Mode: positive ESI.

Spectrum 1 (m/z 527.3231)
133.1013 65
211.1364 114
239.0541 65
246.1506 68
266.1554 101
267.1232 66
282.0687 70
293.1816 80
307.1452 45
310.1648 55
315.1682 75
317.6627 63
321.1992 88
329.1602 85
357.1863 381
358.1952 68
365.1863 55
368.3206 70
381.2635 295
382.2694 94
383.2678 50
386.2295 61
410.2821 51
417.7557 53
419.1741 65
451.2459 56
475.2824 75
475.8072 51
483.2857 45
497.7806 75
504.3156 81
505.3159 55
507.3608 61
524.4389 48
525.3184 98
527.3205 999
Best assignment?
The ion is C26H48NaO9+. A better scan would help confirm this. RT = 213 s

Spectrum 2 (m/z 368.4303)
120.0601 9
156.1761 19 C10H22N+
163.1347 6
167.0376 10
219.1186 9
254.2845 46 C17H36N+
255.2950 16
256.3031 109 C17H38N+
257.2994 31
335.2977 6
365.1771 7
366.2126 6
368.4263 999 precursor
Best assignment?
[M]+ of C25H54N; best candidate, uncertain: methyltrioctylammonium, CCCCCCCC[N+](C)(CCCCCCCC)CCCCCCCC. A better scan would help confirm this. Estimated probability 0.56. RT = 216 s.
Chance of each structure for C25H54N [M]+: methyltrioctylammonium, CCCCCCCC[N+](C)(CCCCCCCC)CCCCCCCC, p=56% | none of these, p=44%

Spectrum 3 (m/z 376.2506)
164.1124 28
204.0970 53
234.1084 14 C11H17NNaO3+
264.1207 186 C12H19NNaO4+
265.1308 11
316.2267 170 C18H31NNaO2+ (loss of C2H4O2)
317.2348 34
357.2602 16
373.2330 15
374.2259 55
376.2452 999 precursor
Best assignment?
Ion C20H35NNaO4+, likely [M+Na]+ of C20H35NO4; structure open. Estimated probability 0.72. RT = 225 s

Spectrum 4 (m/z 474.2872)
136.1116 30
147.1164 86
174.1293 19 C12H16N+
175.1204 57
193.1208 42 C10H18NaO2+
202.1261 220
203.1217 29
220.1316 75 C11H19NNaO2+
238.1440 98
242.1252 19
280.1569 145 C15H22NO4+
302.1379 223 C15H21NNaO4+
303.1434 103
324.2016 19
354.2385 52
360.1918 35
362.1566 333 C17H25NNaO6+
363.1595 63
363.2900 21
412.3148 19
414.2615 216 C23H37NNaO4+ (loss of C2H4O2)
415.2704 79
416.2630 57
471.3182 96
472.3052 19
474.2842 999 precursor
What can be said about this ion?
Best ion formula, uncertain: C25H41NNaO6+. Estimated probability 0.80. RT = 234 s

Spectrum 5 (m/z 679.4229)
219.1729 6
317.1382 5
335.1458 13
348.1959 11
348.6961 5
353.1586 7
401.2229 12 C20H33O8+
538.3779 12
598.3908 9
676.4111 6
676.9189 10
677.4496 11
679.4181 999 precursor
Which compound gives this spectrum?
[M+Na]+ of C39H60O8; best candidate, uncertain: CC(C)(C)c1cc(CCC(=O)OCC(CO)(CO)COC(=O)CCc2cc(C(C)(C)C)c(O)c(C(C)(C)C)c2)cc(C(C)(C)C)c1O. Another ion of the same compound would help confirm this. Estimated probability 0.59. RT = 244 s

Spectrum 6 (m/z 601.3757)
149.0646 184
159.0760 42
163.1154 209
164.1165 60
205.1563 38
267.1241 999 C14H19O5+
268.1265 140
312.1524 45
313.2102 37
323.1892 986 C18H27O5+
324.1891 201
365.2089 69 C24H29O3+
366.1963 55
371.2253 40
379.2473 45 C22H35O5+
389.2428 90
393.2923 36
415.1749 249 C23H27O7+
416.1799 141
419.3149 43 C26H43O4+
424.2285 45
430.2162 69
431.2426 89 C25H35O6+
440.3148 38
445.2968 43 C27H41O5+
447.2948 60 C23H43O8+
457.3548 66
471.2418 127 C27H35O7+
503.3546 46
505.3254 40
527.2996 154 C31H43O7+ (loss of C4H10O)
528.3135 42
542.3399 98
543.3929 52
563.3844 65
599.3893 113
Annotation?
Ion C35H53O8+, likely [M+H]+ of C35H52O8; structure open. Estimated probability 0.75. RT = 246 s.
Chance of each structure for C35H52O8 [M+H]+: CC(C)(C)c1cc(CCC(=O)OCC(CO)(CO)COC(=O)CCc2cc(C(C)(C)C)c(O)c(C(C)(C)C)c2)ccc1O (in silico), p=12% | none of these, p=88%

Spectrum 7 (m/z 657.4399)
149.0585 90
161.0823 31
163.1133 217 C11H15O+
164.1164 21
205.1253 26
219.1765 139 C15H23O+
220.1782 34
259.1701 118 C17H23O2+
260.1746 24
267.1228 999 C14H19O5+
268.1259 137
323.1854 984 C18H27O5+
324.1895 232
325.1906 26
365.1961 26
379.2488 29
415.1724 307 C23H27O7+
416.1779 100
433.1871 22
471.2357 196 C27H35O7+
472.2417 70
527.2991 211 C31H43O7+
528.3035 76
583.3604 28
Best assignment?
[M+H]+ of C39H60O8; best candidate, uncertain: CC(C)(C)c1cc(CCC(=O)OCC(CO)(CO)COC(=O)CCc2cc(C(C)(C)C)c(O)c(C(C)(C)C)c2)cc(C(C)(C)C)c1O. Class: Benzene and substituted derivatives. Estimated probability 0.65. RT = 247 s.
Chance of each structure for C39H60O8 [M+H]+: CC(C)(C)c1cc(CCC(=O)OCC(CO)(CO)COC(=O)CCc2cc(C(C)(C)C)c(O)c(C(C)(C)C)c2)cc(C(C)(C)C)c1O, p=65% | CC(C)(C)c1cc(CCC(=O)OCC(C)(COC(=O)CCc2cc(C(C)(C)C)c(O)c(C(C)(C)C)c2)C(O)O)cc(C(C)(C)C)c1O, p=7% | none of these, p=28%

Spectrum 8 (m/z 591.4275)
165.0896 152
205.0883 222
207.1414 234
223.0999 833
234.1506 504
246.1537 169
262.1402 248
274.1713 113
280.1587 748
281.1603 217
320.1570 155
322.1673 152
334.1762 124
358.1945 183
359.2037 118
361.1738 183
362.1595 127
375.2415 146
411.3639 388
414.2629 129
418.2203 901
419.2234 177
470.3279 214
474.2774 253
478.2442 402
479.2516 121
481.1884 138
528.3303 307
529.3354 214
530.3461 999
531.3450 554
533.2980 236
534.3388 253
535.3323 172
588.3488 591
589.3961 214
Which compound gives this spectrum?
Best ion formula, uncertain: C35H59O7+. A better scan would help confirm this. RT = 254 s

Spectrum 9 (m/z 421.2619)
125.0593 41
135.0460 45 C8H7O2+
153.0558 257 C8H9O3+
154.0583 20
171.0670 348 C8H11O4+
172.0703 33
181.1286 8
189.0767 12
227.1326 52
249.1107 49 C12H18NaO4+
250.1196 10
305.1739 15 C16H26NaO4+
309.1318 186 C14H22NaO6+
310.1382 28
361.2363 171 C20H34NaO4+ (loss of C2H4O2)
362.2404 53
363.2486 10
419.2724 8
421.2563 999 precursor
Best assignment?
Ion C22H38NaO6+, likely [M+Na]+ of C22H38O6; structure open. Estimated probability 0.72. RT = 255 s

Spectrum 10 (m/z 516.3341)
147.1168 7
174.1321 9
175.1143 16 C12H15O+
202.1227 44
203.1260 6
220.1361 19 C13H18NO2+
221.1281 9
230.1211 19 C14H16NO2+
248.1306 162 C14H18NO3+
249.1362 20
250.1352 7
266.1416 89 C14H20NO4+
267.1444 13
288.1220 8 C14H19NNaO4+
304.1886 5
307.1154 8
317.1743 21
322.2117 14
344.1872 108 C18H27NNaO4+
345.1891 27
348.1441 6
363.1772 7
400.2473 19 C22H35NNaO4+
401.2473 8
404.2056 110 C20H31NNaO6+
405.2129 24
406.2111 8
456.3103 182 C26H43NNaO4+ (loss of C2H4O2)
457.3118 71
458.3118 11
460.2759 11
513.3547 7
516.3324 999 precursor
What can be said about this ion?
Ion C28H47NNaO6+, likely [M+Na]+ of C28H47NO6; structure open. Estimated probability 0.90. RT = 272 s

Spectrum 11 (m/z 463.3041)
207.0914 18
225.1692 24
333.1666 64 C17H26NaO5+
334.1651 25
351.1820 184 C17H28NaO6+
352.1898 52
376.2676 20
422.1977 14
461.3442 78
463.3021 999 precursor
Identity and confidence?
Ion C25H44NaO6+, likely [M+Na]+ of C25H44O6; structure open. A better scan would help confirm this. Estimated probability 0.79. RT = 273 s

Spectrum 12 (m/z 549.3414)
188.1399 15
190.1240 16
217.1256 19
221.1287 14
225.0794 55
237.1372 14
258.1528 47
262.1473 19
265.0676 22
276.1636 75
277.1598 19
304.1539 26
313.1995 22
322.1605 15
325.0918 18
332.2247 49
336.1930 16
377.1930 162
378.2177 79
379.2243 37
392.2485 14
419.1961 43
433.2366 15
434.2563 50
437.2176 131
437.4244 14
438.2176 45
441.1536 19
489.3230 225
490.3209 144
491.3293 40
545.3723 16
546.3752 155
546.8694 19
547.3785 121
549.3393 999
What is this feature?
Best ion formula, uncertain: C29H50NaO8+. RT = 274 s

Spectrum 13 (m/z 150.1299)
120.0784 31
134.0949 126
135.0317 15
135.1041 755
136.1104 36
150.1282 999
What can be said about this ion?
Best ion formula, uncertain: C10H16N+. Estimated probability 0.90. RT = 280 s

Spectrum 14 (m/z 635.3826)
161.0974 36 C11H13O+
177.0941 41
187.0766 36 C12H11O2+
205.0868 128
206.0945 29
211.0955 64
223.0944 29 C10H16NaO4+
233.0861 107
251.0928 368
252.0932 122
269.1025 74
270.1078 27
289.1361 26
325.1663 134
347.1380 26 C15H23O9+
403.2063 50 C21H32NaO6+
424.2679 24
451.2899 25 C22H43O9+
459.3037 24
463.2330 105 C23H36NaO8+
464.2376 24
465.2444 28 C23H38NaO8+
519.3004 141 C27H44NaO8+
523.2443 90
524.2447 24
525.2670 34
554.4128 34
555.4200 25
575.3559 340 C31H52NaO8+ (loss of C2H4O2)
576.3694 150
577.3620 88
579.3029 35
593.3669 27 C31H54NaO9+ (loss of C2H2O)
632.4207 72
633.4222 61
635.3754 999 precursor
Identity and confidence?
Best ion formula, uncertain: C33H56NaO10+. A better scan would help confirm this. Estimated probability 0.71. RT = 294 s

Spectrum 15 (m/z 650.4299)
183.0653 32
238.1419 29
266.2118 60
284.1510 617
285.1520 146
304.1537 29
326.1609 46
344.1711 48
348.2176 34
366.1577 57 C16H25NNaO7+
374.2638 64
377.1911 36
396.2726 509
397.2805 124 C19H41O8+
408.2289 35
418.2540 80
419.2593 54 C19H40NaO8+
434.2791 34
435.2842 40
456.2937 246
457.2972 116
478.2803 237 C24H41NNaO7+
479.2837 60
498.2809 33
508.3996 74
530.3823 87
531.3872 39
568.4211 308
569.4251 150
590.4028 999 C32H57NNaO7+ (loss of C2H4O2)
591.4066 464
592.4020 75
593.4085 30
647.4000 69
648.4274 46
650.4302 264
Best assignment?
Ion C34H61NNaO9+, likely [M+Na]+ of C34H61NO9; structure open. Class: Carboxylic acids and derivatives. Estimated probability 0.86. RT = 296 s

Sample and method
Listed for the study as a whole: unidentified soil organisms, unidentified plant colonizing microorganisms
Acquired on: micrOTOF-Q II
Preparation in this study: Swabs soaked in ethyl acetate used to sample plant surfaces and soil; extracts analysed by LC-MS on a micrOTOF-Q II.
Run details: extract: ethyl acetate; material: leaf swab
Project: Tomato Plant 3D Swabs with controls
Keywords: plants, microbiome, soil
